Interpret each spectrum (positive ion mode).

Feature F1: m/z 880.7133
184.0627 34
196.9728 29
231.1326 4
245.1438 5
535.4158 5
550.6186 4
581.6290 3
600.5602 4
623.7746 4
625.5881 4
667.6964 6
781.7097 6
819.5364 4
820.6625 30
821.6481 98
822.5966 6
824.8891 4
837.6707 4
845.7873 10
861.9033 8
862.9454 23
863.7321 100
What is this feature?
Tentative composition C52H99NO7P+. This scan alone may not settle the call. tR 69.3 min.

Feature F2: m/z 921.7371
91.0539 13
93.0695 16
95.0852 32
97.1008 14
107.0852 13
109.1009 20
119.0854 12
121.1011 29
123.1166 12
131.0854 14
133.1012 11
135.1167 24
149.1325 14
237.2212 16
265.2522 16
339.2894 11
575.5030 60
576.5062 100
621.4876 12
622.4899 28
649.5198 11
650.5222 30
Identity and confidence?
Tentative composition C54H102N2O7P+. This ion alone may not settle the call. Confidence 0.52. tR 69.4 min.
Assigned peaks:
  91.0539: C7H7+
  93.0695: C7H9+
  95.0852: C7H11+
  97.1008: C7H13+
  107.0852: C8H11+
  109.1009: C8H13+
  119.0854: C9H11+
  121.1011: C9H13+
  123.1166: C9H15+
  131.0854: C10H11+
  133.1012: C10H13+
  135.1167: C10H15+
  149.1325: C11H17+
  237.2212: C16H29O+
  265.2522: C18H33O+
  339.2894: C21H39O3+
  649.5198: C39H72NO4P+•

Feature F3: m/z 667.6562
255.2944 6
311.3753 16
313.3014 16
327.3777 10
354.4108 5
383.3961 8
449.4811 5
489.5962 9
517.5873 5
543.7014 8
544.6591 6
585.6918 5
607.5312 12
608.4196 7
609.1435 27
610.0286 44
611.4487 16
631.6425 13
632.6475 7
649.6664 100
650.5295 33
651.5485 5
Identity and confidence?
Tentative composition C43H87O4+. This scan alone may not settle the call. tR 69.4 min.

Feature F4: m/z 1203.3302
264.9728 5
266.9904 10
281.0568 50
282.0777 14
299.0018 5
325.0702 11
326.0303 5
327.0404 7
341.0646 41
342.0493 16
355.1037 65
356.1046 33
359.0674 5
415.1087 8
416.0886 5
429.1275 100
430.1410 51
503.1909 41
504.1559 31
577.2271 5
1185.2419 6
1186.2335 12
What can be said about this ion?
Likely siloxane background ion. This scan alone may not settle the call. Confidence 0.93. tR 69.5 min.

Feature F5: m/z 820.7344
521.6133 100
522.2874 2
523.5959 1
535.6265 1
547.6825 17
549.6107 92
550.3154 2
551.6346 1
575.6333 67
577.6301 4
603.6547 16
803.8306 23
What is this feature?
Tentative composition C51H98NO6+. This scan alone may not settle the call. tR 69.6 min.

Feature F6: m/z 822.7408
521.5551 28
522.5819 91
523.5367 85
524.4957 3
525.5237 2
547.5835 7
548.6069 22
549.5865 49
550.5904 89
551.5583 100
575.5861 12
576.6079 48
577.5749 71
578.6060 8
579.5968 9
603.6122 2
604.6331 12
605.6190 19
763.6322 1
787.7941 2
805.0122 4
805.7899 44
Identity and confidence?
Tentative composition C51H98NO6+. What was isolated is the M+2 isotope of that ion. tR 69.7 min.

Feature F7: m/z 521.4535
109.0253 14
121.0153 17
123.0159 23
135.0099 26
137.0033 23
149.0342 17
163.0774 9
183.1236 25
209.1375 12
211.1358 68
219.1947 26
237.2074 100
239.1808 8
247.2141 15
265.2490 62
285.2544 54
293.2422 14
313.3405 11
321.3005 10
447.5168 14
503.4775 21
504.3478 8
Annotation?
Ion formula C33H61O4+; adduct and structure open. This scan alone may not settle the call. tR 69.7 min.

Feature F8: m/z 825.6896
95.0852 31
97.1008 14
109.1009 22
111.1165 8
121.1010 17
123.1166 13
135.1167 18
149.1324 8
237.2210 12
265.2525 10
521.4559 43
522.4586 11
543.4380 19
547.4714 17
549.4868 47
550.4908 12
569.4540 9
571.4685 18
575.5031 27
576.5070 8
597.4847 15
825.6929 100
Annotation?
C51H94NaO6+; most likely C51H94O6 as [M+Na]+. No structure assigned. Confidence 0.89. tR 69.7 min.
Assigned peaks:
  95.0852: C7H11+
  97.1008: C7H13+
  109.1009: C8H13+
  111.1165: C8H15+
  121.1010: C9H13+
  123.1166: C9H15+
  135.1167: C10H15+
  149.1324: C11H17+
  237.2210: C16H29O+
  265.2525: C18H33O+
  569.4540: C35H62NaO4+
  597.4847: C37H66NaO4+
  825.6929: precursor

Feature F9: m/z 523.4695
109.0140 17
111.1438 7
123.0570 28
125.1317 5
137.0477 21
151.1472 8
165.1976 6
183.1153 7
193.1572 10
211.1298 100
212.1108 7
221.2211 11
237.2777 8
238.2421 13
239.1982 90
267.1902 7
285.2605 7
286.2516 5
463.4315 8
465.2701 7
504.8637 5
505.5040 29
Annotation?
Ion formula C33H63O4+; adduct and structure open. This scan alone may not settle the call. tR 69.7 min.

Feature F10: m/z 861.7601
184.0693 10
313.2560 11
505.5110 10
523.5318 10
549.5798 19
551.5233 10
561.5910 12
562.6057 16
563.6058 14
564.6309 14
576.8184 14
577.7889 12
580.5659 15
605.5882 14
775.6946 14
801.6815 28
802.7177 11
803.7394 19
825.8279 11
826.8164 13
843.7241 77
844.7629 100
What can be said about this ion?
Tentative composition C53H101N2O6+. This ion alone may not settle the call. tR 69.8 min.

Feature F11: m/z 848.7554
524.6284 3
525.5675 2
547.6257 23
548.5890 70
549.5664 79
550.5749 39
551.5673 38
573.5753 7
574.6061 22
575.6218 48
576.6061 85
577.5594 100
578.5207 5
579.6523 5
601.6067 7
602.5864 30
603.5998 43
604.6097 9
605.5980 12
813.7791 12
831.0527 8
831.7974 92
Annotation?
Tentative composition C53H100NO6+. What was isolated is the M+2 isotope of that ion. tR 69.8 min.

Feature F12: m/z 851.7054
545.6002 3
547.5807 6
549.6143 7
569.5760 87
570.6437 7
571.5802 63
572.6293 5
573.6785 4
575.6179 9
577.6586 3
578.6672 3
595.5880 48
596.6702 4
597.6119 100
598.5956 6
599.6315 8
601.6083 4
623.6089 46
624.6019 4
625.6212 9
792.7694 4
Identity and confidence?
Tentative composition C53H96NaO6+. This scan alone may not settle the call. tR 69.9 min.

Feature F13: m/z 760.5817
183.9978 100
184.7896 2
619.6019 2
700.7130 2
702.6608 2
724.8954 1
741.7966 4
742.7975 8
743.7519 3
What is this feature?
Tentative composition C42H83NO8P+. This scan alone may not settle the call. Some main peaks are unassigned, so the spectrum may be mixed. tR 69.9 min.

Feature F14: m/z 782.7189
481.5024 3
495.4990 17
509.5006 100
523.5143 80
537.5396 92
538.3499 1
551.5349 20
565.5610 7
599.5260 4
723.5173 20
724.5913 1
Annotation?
Tentative composition C48H96NO6+. tR 70.0 min.

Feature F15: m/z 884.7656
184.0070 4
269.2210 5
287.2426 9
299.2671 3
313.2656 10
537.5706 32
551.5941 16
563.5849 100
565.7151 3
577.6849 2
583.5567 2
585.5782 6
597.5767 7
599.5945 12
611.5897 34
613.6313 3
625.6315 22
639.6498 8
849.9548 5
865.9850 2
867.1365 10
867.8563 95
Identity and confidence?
Tentative composition C56H102NO6+. tR 70.2 min.

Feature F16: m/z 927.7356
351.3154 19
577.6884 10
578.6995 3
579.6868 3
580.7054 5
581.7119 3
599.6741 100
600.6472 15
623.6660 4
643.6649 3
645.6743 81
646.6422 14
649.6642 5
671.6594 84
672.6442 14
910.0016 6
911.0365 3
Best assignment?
Ion formula C59H100NaO6+; adduct and structure open. This scan alone may not settle the call. tR 70.2 min.

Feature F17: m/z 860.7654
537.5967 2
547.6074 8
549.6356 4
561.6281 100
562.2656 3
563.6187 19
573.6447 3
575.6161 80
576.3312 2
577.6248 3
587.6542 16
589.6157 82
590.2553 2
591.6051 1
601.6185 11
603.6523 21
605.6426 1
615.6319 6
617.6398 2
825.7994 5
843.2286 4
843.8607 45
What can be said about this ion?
Tentative composition C54H102NO6+. tR 70.2 min.

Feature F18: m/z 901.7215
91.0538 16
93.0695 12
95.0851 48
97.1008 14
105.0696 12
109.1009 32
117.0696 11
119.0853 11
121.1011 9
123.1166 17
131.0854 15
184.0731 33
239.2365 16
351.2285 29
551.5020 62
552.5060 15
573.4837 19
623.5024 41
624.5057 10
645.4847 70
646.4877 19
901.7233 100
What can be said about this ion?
Small ions: 131.0854 C10H11+, 123.1166 C9H15+, 121.1011 C9H13+, 119.0853 C9H11+, 117.0696 C9H9+, 109.1009 C8H13+, 105.0696 C8H9+, 97.1008 C7H13+, 95.0851 C7H11+, 93.0695 C7H9+, 91.0538 C7H7+. Often a marker: 91.0538 (benzyl or tropylium); isomers are possible. No formula scored well. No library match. tR 70.2 min.

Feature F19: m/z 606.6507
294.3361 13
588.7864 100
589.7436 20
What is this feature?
Likely inorganic or metal-containing ion. Confidence 0.80. tR 70.4 min.

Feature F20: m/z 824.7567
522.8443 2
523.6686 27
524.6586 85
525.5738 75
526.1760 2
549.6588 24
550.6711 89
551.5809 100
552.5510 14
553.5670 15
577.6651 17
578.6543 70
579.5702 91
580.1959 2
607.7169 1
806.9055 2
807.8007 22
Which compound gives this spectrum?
Tentative composition C51H100NO6+. What was isolated is the M+2 isotope of that ion. tR 70.4 min.

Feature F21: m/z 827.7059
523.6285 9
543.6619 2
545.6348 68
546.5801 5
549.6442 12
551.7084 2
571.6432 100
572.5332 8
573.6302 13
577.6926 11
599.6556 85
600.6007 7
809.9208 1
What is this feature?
Ion formula C51H96NaO6+; adduct and structure open. This scan alone may not settle the call. tR 70.4 min.

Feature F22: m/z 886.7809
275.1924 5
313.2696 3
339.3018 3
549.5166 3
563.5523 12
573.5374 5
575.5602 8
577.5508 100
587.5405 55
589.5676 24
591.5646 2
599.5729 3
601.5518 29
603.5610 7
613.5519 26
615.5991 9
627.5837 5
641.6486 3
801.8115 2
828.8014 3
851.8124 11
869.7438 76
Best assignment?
Tentative composition C56H104NO6+. tR 70.4 min.

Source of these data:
Source: Homo sapiens
MS platform: LTQ Orbitrap Velos
Time: 0 hours
Treatment: icMERS-CoV infection
Method: lipidomics, positive mode
Material: Calu-3 2B4 cells
Dataset: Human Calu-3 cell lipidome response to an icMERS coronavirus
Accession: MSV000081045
